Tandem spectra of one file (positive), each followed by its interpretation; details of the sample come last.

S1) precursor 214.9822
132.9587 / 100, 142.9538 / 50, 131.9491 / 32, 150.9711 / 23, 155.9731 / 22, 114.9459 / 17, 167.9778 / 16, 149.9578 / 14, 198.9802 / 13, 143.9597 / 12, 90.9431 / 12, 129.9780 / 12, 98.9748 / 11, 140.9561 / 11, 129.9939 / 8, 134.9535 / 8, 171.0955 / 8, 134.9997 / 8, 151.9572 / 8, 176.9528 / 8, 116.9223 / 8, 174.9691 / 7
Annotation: Likely inorganic or metal-containing ion. Retention time: 1.4 min.

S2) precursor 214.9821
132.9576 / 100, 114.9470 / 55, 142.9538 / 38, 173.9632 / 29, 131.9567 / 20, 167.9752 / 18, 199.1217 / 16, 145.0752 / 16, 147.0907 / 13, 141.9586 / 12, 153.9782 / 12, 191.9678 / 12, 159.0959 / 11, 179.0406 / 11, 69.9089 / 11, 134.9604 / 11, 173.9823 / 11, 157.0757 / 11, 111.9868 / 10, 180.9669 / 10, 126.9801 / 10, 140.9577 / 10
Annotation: Likely inorganic or metal-containing ion. A better scan would help confirm this. Retention time: 1.9 min.

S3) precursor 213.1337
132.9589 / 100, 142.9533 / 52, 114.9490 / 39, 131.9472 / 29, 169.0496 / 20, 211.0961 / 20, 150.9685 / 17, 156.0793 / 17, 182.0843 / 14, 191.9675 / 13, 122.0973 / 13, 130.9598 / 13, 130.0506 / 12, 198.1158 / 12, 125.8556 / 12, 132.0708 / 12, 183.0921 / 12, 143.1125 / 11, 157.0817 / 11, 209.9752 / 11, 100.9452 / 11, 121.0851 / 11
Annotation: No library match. Formula: undetermined. Small ions: 121.0851 C5H13O3+. Retention time: 2.7 min.

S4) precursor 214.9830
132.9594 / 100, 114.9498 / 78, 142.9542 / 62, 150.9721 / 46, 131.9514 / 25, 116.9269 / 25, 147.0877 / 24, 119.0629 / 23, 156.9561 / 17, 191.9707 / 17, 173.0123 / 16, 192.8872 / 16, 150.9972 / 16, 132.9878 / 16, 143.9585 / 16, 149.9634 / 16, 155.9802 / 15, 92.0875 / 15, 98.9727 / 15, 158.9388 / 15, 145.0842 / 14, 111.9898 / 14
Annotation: Likely inorganic or metal-containing ion. A better scan would help confirm this. Retention time: 2.0 min.

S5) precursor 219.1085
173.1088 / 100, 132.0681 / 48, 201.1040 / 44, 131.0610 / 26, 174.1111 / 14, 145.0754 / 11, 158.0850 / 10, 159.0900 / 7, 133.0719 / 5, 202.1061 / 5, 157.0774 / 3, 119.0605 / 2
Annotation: C12H15N2O2+; most likely C12H14N2O2 as [M+H]+. No structure assigned. Retention time: 1.8 min.
Ranked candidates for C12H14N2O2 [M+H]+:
5-(1H-benzimidazol-2-yl)pentanoic acid, O=C(O)CCCCc1nc2ccccc2[nH]1, p=0.06
3-(1H-benzimidazol-2-yl)-2,2-dimethylpropanoic acid, CC(C)(Cc1nc2ccccc2[nH]1)C(=O)O, p=0.05
not listed, p=0.89
Peak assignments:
145.0754 C9H9N2+
159.0900 C10H11N2+
173.1088 C11H13N2+
201.1040 C12H13N2O+

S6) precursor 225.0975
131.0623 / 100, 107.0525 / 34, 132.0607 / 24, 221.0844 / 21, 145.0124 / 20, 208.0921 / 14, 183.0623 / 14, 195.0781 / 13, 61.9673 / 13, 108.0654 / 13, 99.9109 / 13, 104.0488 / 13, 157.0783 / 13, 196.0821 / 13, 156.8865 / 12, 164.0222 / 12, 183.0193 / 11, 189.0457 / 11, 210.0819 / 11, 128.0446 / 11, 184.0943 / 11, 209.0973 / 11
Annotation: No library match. Formula: undetermined. Retention time: 2.5 min.

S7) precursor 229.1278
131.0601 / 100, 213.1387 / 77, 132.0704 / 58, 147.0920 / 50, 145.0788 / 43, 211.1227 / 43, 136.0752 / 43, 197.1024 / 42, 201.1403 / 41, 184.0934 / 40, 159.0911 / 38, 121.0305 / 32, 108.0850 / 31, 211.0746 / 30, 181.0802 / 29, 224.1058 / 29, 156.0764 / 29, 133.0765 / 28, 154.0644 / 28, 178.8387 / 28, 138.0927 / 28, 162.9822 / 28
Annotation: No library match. Formula: undetermined. Precursor loses CH4O to 197.1024. Retention time: 2.9 min.

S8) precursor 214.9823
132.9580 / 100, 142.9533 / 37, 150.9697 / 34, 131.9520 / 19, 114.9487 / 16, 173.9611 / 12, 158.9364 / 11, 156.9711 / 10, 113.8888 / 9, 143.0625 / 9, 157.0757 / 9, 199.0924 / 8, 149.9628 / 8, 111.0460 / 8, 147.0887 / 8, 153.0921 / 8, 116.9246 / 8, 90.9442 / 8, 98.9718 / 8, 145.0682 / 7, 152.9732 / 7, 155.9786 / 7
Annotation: Likely inorganic or metal-containing ion. Retention time: 1.9 min.

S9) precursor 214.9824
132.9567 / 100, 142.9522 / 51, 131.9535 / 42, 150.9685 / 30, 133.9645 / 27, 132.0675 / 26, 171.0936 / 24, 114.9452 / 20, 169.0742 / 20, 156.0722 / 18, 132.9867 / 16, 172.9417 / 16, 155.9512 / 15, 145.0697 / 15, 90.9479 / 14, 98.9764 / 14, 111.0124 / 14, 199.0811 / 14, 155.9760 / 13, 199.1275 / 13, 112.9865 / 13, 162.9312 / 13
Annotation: Likely inorganic or metal-containing ion. A better scan would help confirm this. Retention time: 1.6 min.

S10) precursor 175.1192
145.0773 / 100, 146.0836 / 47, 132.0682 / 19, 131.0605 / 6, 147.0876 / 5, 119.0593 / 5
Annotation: C11H15N2+; most likely C11H14N2 as [M+H]+. No structure assigned. Retention time: 2.4 min.
Peak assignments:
119.0593 C7H7N2+
145.0773 C9H9N2+

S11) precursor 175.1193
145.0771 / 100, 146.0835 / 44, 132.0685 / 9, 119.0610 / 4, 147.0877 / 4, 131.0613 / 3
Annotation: C11H15N2+; most likely C11H14N2 as [M+H]+. No structure assigned. Retention time: 2.4 min.
Peak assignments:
119.0610 C7H7N2+
145.0771 C9H9N2+

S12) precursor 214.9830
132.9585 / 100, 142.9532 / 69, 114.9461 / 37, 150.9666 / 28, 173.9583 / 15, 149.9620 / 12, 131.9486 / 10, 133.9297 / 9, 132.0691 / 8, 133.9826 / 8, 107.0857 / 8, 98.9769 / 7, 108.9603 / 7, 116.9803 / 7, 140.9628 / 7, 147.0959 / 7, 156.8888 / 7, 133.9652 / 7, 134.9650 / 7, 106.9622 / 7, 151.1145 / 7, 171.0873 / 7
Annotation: Likely inorganic or metal-containing ion. Retention time: 2.2 min.

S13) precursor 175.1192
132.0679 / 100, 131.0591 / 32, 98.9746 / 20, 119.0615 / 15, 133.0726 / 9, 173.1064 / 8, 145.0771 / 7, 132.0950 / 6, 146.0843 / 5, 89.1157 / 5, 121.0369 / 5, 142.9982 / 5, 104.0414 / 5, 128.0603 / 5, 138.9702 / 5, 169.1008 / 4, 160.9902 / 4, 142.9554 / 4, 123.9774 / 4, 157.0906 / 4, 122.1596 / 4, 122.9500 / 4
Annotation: C11H15N2+; most likely C11H14N2 as [M+H]+. No structure assigned. Retention time: 2.3 min.
Ranked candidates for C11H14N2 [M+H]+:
2-Butyl-1H-benzimidazole, CCCCc1nc2ccccc2[nH]1, p=0.42
not listed, p=0.58
Peak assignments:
119.0615 C7H7N2+
145.0771 C9H9N2+

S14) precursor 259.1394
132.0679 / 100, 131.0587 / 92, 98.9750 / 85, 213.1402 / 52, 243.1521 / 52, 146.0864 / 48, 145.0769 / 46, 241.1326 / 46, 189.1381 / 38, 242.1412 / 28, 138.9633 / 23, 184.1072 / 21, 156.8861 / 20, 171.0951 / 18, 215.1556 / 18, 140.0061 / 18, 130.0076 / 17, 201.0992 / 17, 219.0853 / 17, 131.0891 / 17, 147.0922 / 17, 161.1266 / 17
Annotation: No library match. Formula: undetermined. Precursor loses C2H5NO2 to 184.1072. Retention time: 3.1 min.

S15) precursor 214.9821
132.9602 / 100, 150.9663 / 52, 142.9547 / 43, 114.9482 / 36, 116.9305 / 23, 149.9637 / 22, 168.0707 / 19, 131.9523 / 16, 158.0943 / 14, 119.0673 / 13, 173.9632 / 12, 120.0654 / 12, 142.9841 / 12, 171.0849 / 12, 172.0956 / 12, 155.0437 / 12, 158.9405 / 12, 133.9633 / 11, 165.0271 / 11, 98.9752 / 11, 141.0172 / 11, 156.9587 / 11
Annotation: Likely inorganic or metal-containing ion. Retention time: 2.4 min.

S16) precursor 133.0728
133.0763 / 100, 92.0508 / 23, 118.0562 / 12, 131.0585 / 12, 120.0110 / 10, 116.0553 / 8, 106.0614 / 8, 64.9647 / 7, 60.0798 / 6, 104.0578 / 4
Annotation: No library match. Formula: undetermined. Precursor loses HCN to 106.0614. Small ions: 60.0798 C3H10N+. Retention time: 2.6 min.

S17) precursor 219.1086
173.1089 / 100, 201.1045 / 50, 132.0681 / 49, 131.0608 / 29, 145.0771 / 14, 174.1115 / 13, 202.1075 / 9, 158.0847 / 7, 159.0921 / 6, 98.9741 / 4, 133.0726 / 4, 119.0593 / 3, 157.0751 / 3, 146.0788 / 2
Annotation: C12H15N2O2+; most likely C12H14N2O2 as [M+H]+. No structure assigned. Retention time: 1.8 min.
Ranked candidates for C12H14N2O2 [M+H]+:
5-(1H-benzimidazol-2-yl)pentanoic acid, O=C(O)CCCCc1nc2ccccc2[nH]1, p=0.06
3-(1H-benzimidazol-2-yl)-2,2-dimethylpropanoic acid, CC(C)(Cc1nc2ccccc2[nH]1)C(=O)O, p=0.05
not listed, p=0.89
Peak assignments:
145.0771 C9H9N2+
159.0921 C10H11N2+
173.1089 C11H13N2+
201.1045 C12H13N2O+

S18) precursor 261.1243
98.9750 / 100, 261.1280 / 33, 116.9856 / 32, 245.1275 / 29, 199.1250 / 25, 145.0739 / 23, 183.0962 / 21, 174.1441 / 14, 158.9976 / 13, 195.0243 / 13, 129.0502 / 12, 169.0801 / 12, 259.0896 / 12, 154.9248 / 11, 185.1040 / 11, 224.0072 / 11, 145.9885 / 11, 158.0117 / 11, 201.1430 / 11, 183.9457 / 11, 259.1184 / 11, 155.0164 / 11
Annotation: Tentative composition C14H17N2O3+. A better scan would help confirm this. Some main peaks are unassigned, so the spectrum may be mixed. Retention time: 1.6 min.

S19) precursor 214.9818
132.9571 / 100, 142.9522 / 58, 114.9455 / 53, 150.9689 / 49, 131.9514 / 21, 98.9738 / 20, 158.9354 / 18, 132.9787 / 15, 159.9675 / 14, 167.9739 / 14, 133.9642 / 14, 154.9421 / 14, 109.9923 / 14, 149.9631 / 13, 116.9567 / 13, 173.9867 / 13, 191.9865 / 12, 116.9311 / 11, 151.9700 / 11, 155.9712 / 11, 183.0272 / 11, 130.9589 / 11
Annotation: Likely inorganic or metal-containing ion. Retention time: 1.4 min.

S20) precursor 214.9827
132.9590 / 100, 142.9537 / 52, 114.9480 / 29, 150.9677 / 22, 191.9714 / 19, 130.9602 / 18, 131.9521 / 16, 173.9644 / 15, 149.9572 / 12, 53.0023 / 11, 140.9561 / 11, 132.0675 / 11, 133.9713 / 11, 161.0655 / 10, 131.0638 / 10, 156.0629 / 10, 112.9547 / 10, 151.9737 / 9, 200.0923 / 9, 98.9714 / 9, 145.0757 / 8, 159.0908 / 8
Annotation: Likely inorganic or metal-containing ion. Retention time: 1.9 min.

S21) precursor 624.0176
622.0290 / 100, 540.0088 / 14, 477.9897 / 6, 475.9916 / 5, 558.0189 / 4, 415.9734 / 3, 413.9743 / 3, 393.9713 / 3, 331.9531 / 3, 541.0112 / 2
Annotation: Likely inorganic or metal-containing ion. A better scan would help confirm this. Retention time: 2.4 min.

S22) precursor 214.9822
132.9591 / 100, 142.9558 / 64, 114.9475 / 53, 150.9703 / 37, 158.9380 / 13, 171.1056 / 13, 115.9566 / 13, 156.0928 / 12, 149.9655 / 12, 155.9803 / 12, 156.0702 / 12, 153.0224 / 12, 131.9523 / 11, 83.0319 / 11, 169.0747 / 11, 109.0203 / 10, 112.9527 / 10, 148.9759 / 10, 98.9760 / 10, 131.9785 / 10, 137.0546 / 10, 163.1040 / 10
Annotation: Likely inorganic or metal-containing ion. A better scan would help confirm this. Retention time: 2.5 min.

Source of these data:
Acquired on: impact
Preparation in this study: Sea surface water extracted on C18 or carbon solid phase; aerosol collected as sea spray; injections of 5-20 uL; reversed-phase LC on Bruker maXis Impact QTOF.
Sample metadata: extract: aerosol headspace collection; method: injection 5 uL; material: sea spray aerosol
Title: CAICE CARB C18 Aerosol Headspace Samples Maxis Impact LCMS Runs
